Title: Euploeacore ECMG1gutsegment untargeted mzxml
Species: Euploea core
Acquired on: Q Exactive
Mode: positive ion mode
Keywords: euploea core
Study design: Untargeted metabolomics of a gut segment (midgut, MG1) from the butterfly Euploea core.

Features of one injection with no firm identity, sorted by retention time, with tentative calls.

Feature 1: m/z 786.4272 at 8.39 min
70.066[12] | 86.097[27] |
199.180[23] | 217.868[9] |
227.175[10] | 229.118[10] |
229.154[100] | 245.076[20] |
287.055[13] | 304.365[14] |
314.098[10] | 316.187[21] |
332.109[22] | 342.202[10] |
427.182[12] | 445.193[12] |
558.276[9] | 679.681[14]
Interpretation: By mass alone: 86.097 C5H12N+, 70.066 C4H8N+. Possible markers: 86.097 (leucine or isoleucine immonium). No confident formula. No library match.

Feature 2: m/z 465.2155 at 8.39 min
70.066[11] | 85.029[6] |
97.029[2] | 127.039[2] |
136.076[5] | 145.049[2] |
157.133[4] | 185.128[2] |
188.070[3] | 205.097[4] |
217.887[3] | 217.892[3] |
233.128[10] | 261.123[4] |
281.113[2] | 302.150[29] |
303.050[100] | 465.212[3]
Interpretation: By mass alone: 85.029 C4H5O2+, 70.066 C4H8N+. No confident formula. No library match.

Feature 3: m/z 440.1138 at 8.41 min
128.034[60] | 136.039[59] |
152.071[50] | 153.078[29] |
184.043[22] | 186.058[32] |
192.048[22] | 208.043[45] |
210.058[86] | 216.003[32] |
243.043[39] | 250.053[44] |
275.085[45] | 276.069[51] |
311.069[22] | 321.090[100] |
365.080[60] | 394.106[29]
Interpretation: Tentative formulas, best first: C18H22N3O8S+ 0.52. The first would be C18H21N3O8S as [M+H]+. Under C18H22N3O8S+: fragments: 394.106 C17H20N3O6S+, 365.080 C16H17N2O6S+, 321.090 C15H17N2O4S+, 311.069 C13H15N2O5S+, 276.069 C14H14NO3S+, 275.085 C14H15N2O2S+, 250.053 C12H12NO3S+, 210.058 C10H12NO2S+, 208.043 C10H10NO2S+, 192.048 C10H10NOS+, 186.058 C8H12NO2S+, 184.043 C8H10NO2S+, 152.071 C8H10NO2+, 136.039 C7H6NO2+, 128.034 C5H6NO3+. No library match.
